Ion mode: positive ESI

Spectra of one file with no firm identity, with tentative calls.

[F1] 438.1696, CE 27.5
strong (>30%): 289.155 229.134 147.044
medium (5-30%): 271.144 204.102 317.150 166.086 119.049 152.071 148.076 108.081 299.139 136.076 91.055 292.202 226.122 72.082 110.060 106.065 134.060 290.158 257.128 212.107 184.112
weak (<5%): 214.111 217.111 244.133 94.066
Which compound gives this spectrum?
Ranked ion formulas (unconfirmed): C20H28N3O6S+ (score 0.68, explains 97%). Top candidate: [M+H]+ of C20H27N3O6S. If C20H28N3O6S+: fragment formulas: 317.150 C17H21N2O4+, 299.139 C17H19N2O3+, 292.202 C16H26N3O2+, 289.155 C16H21N2O3+, 271.144 C16H19N2O2+, 257.128 C15H17N2O2+, 244.133 C15H18NO2+, 229.134 C14H17N2O+, 204.102 C12H14NO2+, 184.112 C13H14N+, 166.086 C9H12NO2+, 152.071 C8H10NO2+, 148.076 C9H10NO+, 147.044 C9H7O2+, 136.076 C8H10NO+, 134.060 C8H8NO+, 119.049 C8H7O+, 110.060 C6H8NO+, 108.081 C7H10N+, 106.065 C7H8N+, 94.066 C6H8N+, 91.055 C7H7+, 72.082 C4H10N+.

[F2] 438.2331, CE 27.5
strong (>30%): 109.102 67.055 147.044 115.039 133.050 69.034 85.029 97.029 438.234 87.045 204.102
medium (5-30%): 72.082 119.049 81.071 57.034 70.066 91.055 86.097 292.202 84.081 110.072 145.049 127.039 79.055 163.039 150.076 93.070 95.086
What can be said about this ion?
Best ion formula, uncertain: C19H36NO10+.
Annotated peaks: m/z 438.234 C19H36NO10+ (precursor) | m/z 204.102 C12H14NO2+ | m/z 163.039 C9H7O3+ | m/z 150.076 C5H12NO4+ | m/z 147.044 C9H7O2+ | m/z 145.049 C6H9O4+ | m/z 133.050 C5H9O4+ | m/z 127.039 C6H7O3+ | m/z 119.049 C8H7O+ | m/z 115.039 C5H7O3+ | m/z 109.102 C8H13+ | m/z 97.029 C5H5O2+ | m/z 95.086 C7H11+ | m/z 93.070 C7H9+ | m/z 91.055 C7H7+ | m/z 87.045 C4H7O2+ | m/z 86.097 C5H12N+ | m/z 85.029 C4H5O2+ | m/z 84.081 C5H10N+ | m/z 81.071 C6H9+ | m/z 79.055 C6H7+ | m/z 72.082 C4H10N+ | m/z 70.066 C4H8N+ | m/z 69.034 C4H5O+ | m/z 67.055 C5H7+ | m/z 57.034 C3H5O+

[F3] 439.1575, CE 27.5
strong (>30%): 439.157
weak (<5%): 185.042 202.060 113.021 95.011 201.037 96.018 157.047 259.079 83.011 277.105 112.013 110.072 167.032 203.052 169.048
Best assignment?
Tentatively COc1cc(C=CCO)ccc1OC(CO)COC1OC(CO)C(O)C(O)C1O or a related isomer (C19H28O10, [M+Na]+).
Structure candidates for C19H28O10 [M+Na]+, most likely first: COc1cc(C=CCO)ccc1OC(CO)COC1OC(CO)C(O)C(O)C1O: 0.40 | none of these: 0.60
Annotated peaks: m/z 439.157 C19H28NaO10+ (precursor) | m/z 277.105 C13H18NaO5+ | m/z 259.079 C9H16NaO7+ | m/z 202.060 C10H11NaO3+• | m/z 201.037 C6H10NaO6+ | m/z 185.042 C6H10NaO5+ | m/z 169.048 C6H10NaO4+ | m/z 167.032 C6H8NaO4+ | m/z 157.047 C5H10NaO4+ | m/z 113.021 C3H6NaO3+ | m/z 95.011 C3H4NaO2+ | m/z 83.011 C2H4NaO2+

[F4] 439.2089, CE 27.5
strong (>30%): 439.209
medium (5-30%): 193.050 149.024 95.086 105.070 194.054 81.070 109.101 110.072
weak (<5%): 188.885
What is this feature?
Best ion formula, uncertain: C24H32NaO6+.
Structure candidates for C24H32O6 [M+Na]+, most likely first: CCCCCCCCOc1ccc(C(CC(=O)OC)c2c(O)cc(C)oc2=O)cc1: 0.43 | none of these: 0.57
Annotated peaks: m/z 439.209 C24H32NaO6+ (precursor) | m/z 193.050 C10H9O4+ | m/z 149.024 C8H5O3+ | m/z 109.101 C8H13+ | m/z 105.070 C8H9+ | m/z 95.086 C7H11+ | m/z 81.070 C6H9+

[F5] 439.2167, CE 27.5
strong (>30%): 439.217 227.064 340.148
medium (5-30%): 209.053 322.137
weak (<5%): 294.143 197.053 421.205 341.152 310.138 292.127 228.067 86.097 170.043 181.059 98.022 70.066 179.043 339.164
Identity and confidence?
Best ion formula, uncertain: C18H32N4NaO7+.
Annotated peaks: m/z 439.217 C18H32N4NaO7+ (precursor) | m/z 340.148 C13H23N3NaO6+ (loss of C5H9NO) | m/z 294.143 C12H21N3NaO4+ | m/z 227.064 C7H12N2NaO5+ | m/z 209.053 C7H10N2NaO4+ | m/z 197.053 C6H10N2NaO4+

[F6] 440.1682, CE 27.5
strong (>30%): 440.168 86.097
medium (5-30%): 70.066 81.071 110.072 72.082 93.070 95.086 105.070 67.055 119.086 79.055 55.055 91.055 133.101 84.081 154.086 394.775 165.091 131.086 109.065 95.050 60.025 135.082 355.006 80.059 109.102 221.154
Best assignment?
Low-mass fragments fit 133.101 C10H13+, 131.086 C10H11+, 119.086 C9H11+, 110.072 C5H8N3+, 109.102 C8H13+, 109.065 C7H9O+, 105.070 C8H9+, 95.086 C7H11+, 95.050 C6H7O+, 93.070 C7H9+, 91.055 C7H7+, 86.097 C5H12N+, 84.081 C5H10N+, 81.071 C6H9+.

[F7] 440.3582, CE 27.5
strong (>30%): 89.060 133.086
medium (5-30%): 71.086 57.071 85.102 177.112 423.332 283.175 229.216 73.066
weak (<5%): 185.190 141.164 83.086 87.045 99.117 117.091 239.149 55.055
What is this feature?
Tentatively CCCCCCCCCCOCCOCCOCCOCCOCCOCCO or a related isomer (C22H46O7, [M+NH4]+). Likely class: Organooxygen compounds.
Structure candidates for C22H46O7 [M+NH4]+, most likely first: CCCCCCCCCCOCCOCCOCCOCCOCCOCCO: 0.64 | CC(C)CCCCCCCOCCOCCOCCOCCOCCOCCO: 0.06 | none of these: 0.30
Annotated peaks: m/z 423.332 C22H47O7+ (loss of NH3) | m/z 229.216 C14H29O2+ | m/z 185.190 C12H25O+ | m/z 177.112 C8H17O4+ | m/z 133.086 C6H13O3+ | m/z 89.060 C4H9O2+ | m/z 85.102 C6H13+ | m/z 73.066 C4H9O+ | m/z 71.086 C5H11+ | m/z 57.071 C4H9+

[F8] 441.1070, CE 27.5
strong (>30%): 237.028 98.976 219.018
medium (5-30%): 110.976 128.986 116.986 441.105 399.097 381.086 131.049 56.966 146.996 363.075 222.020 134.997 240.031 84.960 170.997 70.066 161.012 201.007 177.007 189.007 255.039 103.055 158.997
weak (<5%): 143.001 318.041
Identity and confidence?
Probably not a sample metabolite as such: calcium adduct ion, CaC18H25O10+.

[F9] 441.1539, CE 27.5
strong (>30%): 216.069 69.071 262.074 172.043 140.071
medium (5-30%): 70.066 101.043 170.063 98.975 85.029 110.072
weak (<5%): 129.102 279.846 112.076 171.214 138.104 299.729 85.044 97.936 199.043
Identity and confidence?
Low-mass fragments fit 140.071 C7H10NO2+, 110.072 C5H8N3+, 85.029 C4H5O2+.

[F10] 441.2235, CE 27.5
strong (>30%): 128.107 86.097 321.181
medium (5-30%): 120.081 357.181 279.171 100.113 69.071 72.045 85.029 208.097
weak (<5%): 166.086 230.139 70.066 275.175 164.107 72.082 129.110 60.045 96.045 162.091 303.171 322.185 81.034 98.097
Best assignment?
Ion C21H33N2O8+, likely [M+H]+ of C21H32N2O8; structure open. Likely class: Carboxylic acids and derivatives.
Structure candidates for C21H32N2O8 [M+H]+, most likely first: CC(C)CC(NC1OC(CO)C(O)C(O)C1O)C(=O)NC(Cc1ccccc1)C(=O)O (in silico): 0.11 | none of these: 0.89
Annotated peaks: m/z 357.181 C20H25N2O4+ (loss of CH8O4) | m/z 321.181 C17H25N2O4+ | m/z 279.171 C15H23N2O3+ | m/z 275.175 C16H23N2O2+ | m/z 230.139 C11H20NO4+ | m/z 208.097 C11H14NO3+ | m/z 166.086 C9H12NO2+ | m/z 128.107 C7H14NO+ | m/z 120.081 C8H10N+ | m/z 100.113 C6H14N+ | m/z 86.097 C5H12N+ | m/z 85.029 C4H5O2+ | m/z 72.045 C3H6NO+ | m/z 70.066 C4H8N+ | m/z 69.071 C5H9+

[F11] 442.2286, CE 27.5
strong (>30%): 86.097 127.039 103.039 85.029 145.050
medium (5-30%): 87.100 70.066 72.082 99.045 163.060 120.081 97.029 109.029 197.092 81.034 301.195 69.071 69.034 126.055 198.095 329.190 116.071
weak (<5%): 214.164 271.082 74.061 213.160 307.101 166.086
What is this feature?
Best ion formula, uncertain: C18H36NO11+.
Annotated peaks: m/z 166.086 C9H12NO2+ | m/z 163.060 C6H11O5+ | m/z 145.050 C6H9O4+ | m/z 127.039 C6H7O3+ | m/z 109.029 C6H5O2+ | m/z 103.039 C4H7O3+ | m/z 99.045 C5H7O2+ | m/z 97.029 C5H5O2+ | m/z 85.029 C4H5O2+ | m/z 81.034 C5H5O+ | m/z 69.071 C5H9+ | m/z 69.034 C4H5O+

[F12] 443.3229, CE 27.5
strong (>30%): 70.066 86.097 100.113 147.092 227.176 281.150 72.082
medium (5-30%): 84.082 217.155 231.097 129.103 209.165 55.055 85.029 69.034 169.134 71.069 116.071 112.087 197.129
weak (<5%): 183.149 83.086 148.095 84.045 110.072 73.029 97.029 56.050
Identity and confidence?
Best ion formula, uncertain: C22H43N4O5+.
Structure candidates for C22H42N4O5 [M+H]+, most likely first: CCC(C)C(N)C(=O)NC(C(=O)NC(C(=O)NC(C(=O)O)C(C)C)C(C)C)C(C)CC: 0.14 | none of these: 0.86
Annotated peaks: m/z 231.097 C9H15N2O5+ | m/z 227.176 C12H23N2O2+ | m/z 217.155 C10H21N2O3+ | m/z 209.165 C12H21N2O+ | m/z 197.129 C10H17N2O2+ | m/z 183.149 C10H19N2O+ | m/z 169.134 C9H17N2O+ | m/z 147.092 C9H11N2+ | m/z 129.103 C6H13N2O+ | m/z 116.071 C5H10NO2+ | m/z 112.087 C5H10N3+ | m/z 110.072 C5H8N3+ | m/z 100.113 C6H14N+ | m/z 86.097 C5H12N+ | m/z 85.029 C4H5O2+ | m/z 84.082 C5H10N+ | m/z 84.045 C4H6NO+ | m/z 83.086 C6H11+ | m/z 72.082 C4H10N+ | m/z 70.066 C4H8N+ | m/z 69.034 C4H5O+ | m/z 55.055 C4H7+

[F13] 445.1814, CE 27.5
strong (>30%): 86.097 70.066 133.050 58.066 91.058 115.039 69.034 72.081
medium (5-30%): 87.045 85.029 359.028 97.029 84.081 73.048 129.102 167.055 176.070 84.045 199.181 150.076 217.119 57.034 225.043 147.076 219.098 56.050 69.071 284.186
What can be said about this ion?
Best ion formula, uncertain: C19H29N2O10+.
Structure candidates for C19H25NO10 [M+NH4]+, most likely first: Vicianin, N#CC(OC1OC(COC2OCC(O)C(O)C2O)C(O)C(O)C1O)c1ccccc1: 0.25 | none of these: 0.75
Annotated peaks: m/z 284.186 C15H26NO4+ | m/z 219.098 C8H15N2O5+ | m/z 217.119 C9H17N2O4+ | m/z 199.181 C11H23N2O+ | m/z 176.070 C10H10NO2+ | m/z 167.055 C5H11O6+ | m/z 150.076 C5H12NO4+ | m/z 147.076 C5H11N2O3+ | m/z 133.050 C5H9O4+ | m/z 129.102 C6H13N2O+ | m/z 115.039 C5H7O3+ | m/z 97.029 C5H5O2+ | m/z 87.045 C4H7O2+ | m/z 86.097 C5H12N+ | m/z 85.029 C4H5O2+ | m/z 84.081 C5H10N+ | m/z 84.045 C4H6NO+ | m/z 72.081 C4H10N+ | m/z 70.066 C4H8N+ | m/z 69.071 C5H9+ | m/z 69.034 C4H5O+ | m/z 58.066 C3H8N+ | m/z 57.034 C3H5O+ | m/z 56.050 C3H6N+

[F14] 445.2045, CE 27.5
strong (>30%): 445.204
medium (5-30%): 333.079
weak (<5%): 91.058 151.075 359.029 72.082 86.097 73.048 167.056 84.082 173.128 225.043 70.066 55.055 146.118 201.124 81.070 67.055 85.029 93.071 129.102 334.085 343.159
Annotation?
Low-mass fragments fit 146.118 C7H16NO2+, 86.097 C5H12N+, 81.070 C6H9+.

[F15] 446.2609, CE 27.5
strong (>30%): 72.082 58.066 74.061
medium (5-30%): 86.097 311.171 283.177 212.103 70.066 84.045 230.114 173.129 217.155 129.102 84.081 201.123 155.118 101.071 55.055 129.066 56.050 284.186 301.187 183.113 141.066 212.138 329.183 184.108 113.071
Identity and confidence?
Best ion formula, uncertain: C19H36N5O7+.
Annotated peaks: m/z 329.183 C14H25N4O5+ | m/z 311.171 C14H23N4O4+ | m/z 301.187 C13H25N4O4+ | m/z 284.186 C15H26NO4+ | m/z 230.114 C9H16N3O4+ | m/z 217.155 C10H21N2O3+ | m/z 212.103 C9H14N3O3+ | m/z 201.123 C9H17N2O3+ | m/z 184.108 C8H14N3O2+ | m/z 183.113 C9H15N2O2+ | m/z 173.129 C8H17N2O2+ | m/z 155.118 C8H15N2O+ | m/z 141.066 C6H9N2O2+ | m/z 129.102 C6H13N2O+ | m/z 129.066 C5H9N2O2+ | m/z 113.071 C5H9N2O+ | m/z 101.071 C4H9N2O+ | m/z 86.097 C5H12N+ | m/z 84.081 C5H10N+ | m/z 84.045 C4H6NO+ | m/z 74.061 C3H8NO+ | m/z 72.082 C4H10N+ | m/z 70.066 C4H8N+ | m/z 58.066 C3H8N+ | m/z 56.050 C3H6N+ | m/z 55.055 C4H7+
